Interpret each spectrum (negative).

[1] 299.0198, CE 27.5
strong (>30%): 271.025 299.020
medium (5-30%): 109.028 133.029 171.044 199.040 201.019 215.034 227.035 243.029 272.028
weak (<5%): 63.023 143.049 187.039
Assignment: Neutral losses: CO to 271.025.

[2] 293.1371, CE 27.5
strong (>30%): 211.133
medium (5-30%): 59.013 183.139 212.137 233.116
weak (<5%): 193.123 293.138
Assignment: Formula candidates: C14H20F3O3-, score 0.17. Neutral losses: C2H4O2 to 233.116.

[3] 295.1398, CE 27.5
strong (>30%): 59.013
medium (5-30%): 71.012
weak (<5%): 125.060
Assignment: Ion C12H23O8-, likely [M-H]- of C12H24O8; structure open.

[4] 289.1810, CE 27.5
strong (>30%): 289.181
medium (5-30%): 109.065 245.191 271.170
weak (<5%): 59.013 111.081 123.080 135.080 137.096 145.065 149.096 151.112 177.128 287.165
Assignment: Neutral losses: H2O to 271.170, CO2 to 245.191.

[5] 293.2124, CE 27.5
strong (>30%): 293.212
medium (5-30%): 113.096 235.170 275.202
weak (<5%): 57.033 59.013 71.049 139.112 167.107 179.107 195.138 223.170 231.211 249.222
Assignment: Best ion formula, uncertain: C18H29O3-. The call may need more than this one scan.
Peak formulas, by exact mass: 293.212 precursor; 275.202 C18H27O2- (H2O lost); 235.170 C15H23O2- (C3H6O lost); 231.211 C17H27- (CH2O3 lost); 223.170 C14H23O2- (C4H6O lost); 179.107 C11H15O2- (C7H14O lost); 167.107 C10H15O2- (C8H14O lost)

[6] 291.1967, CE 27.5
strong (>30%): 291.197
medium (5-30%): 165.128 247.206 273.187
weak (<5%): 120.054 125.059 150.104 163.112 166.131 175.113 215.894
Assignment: Best ion formula, uncertain: C18H27O3-. The call may need more than this one scan.
Peak formulas, by exact mass: 291.197 precursor; 273.187 C18H25O2- (H2O lost); 247.206 C17H27O- (CO2 lost); 175.113 C12H15O- (C6H12O2 lost); 165.128 C11H17O- (C7H10O2 lost)

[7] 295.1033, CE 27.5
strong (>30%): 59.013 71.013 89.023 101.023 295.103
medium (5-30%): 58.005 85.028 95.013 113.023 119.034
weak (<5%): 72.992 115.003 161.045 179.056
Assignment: Best ion formula, uncertain: C11H19O9-. The call may need more than this one scan.

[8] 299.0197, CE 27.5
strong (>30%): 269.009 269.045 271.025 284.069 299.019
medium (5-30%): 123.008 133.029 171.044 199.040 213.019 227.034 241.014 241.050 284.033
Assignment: Ion formula C15H7O7-; adduct and structure open.

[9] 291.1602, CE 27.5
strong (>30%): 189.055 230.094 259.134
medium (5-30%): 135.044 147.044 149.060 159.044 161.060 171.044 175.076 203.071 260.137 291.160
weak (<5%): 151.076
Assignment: Ion C17H23O4-, likely [M-H]- of C17H24O4; structure open.
Peak formulas, by exact mass: 291.160 precursor; 259.134 C16H19O3- (CH4O lost); 230.094 C14H14O3-•; 203.071 C12H11O3- (C5H12O lost); 189.055 C11H9O3- (C6H14O lost); 175.076 C11H11O2- (C6H12O2 lost); 161.060 C10H9O2- (C7H14O2 lost); 159.044 C10H7O2- (C7H16O2 lost); 149.060 C9H9O2- (C8H14O2 lost); 147.044 C9H7O2- (C8H16O2 lost); 135.044 C8H7O2- (C9H16O2 lost)

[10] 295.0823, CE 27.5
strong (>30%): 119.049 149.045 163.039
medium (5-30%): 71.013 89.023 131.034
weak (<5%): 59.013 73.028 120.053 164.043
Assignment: Neutral losses: C5H8O4 to 163.039, C6H8O6 to 119.049.

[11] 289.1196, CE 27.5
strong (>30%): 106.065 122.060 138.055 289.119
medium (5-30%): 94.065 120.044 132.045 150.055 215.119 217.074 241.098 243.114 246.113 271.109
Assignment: Neutral losses: H2O to 271.109, HNCO to 246.113, CH2O2 to 243.114, C2H2O3 to 215.119.

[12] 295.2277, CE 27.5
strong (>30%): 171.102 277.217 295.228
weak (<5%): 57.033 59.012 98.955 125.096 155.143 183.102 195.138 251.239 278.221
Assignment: Best ion formula, uncertain: C18H31O3-. The call may need more than this one scan.
Peak formulas, by exact mass: 295.228 precursor; 277.217 C18H29O2- (H2O lost); 183.102 C10H15O3- (C8H16 lost); 171.102 C9H15O3- (C9H16 lost)

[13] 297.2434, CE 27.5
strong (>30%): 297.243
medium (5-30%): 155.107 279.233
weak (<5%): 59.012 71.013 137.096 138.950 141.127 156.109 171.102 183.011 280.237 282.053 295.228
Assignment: Best ion formula, uncertain: C18H33O3-. The call may need more than this one scan.

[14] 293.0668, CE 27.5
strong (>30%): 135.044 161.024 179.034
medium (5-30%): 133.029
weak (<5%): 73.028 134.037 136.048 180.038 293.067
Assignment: Ion formula C14H13O7-; adduct and structure open.
Peak formulas, by exact mass: 293.067 precursor; 179.034 C9H7O4- (C5H6O3 lost); 161.024 C9H5O3- (C5H8O4 lost)

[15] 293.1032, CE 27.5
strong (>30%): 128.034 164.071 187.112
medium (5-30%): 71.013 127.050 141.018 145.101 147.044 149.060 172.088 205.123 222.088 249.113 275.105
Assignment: Ion C15H17O6-, likely [M-H]- of C15H18O6; structure open.

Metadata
Source given for the study: Indigofera bungeana
Acquired on: Q Exactive
Title: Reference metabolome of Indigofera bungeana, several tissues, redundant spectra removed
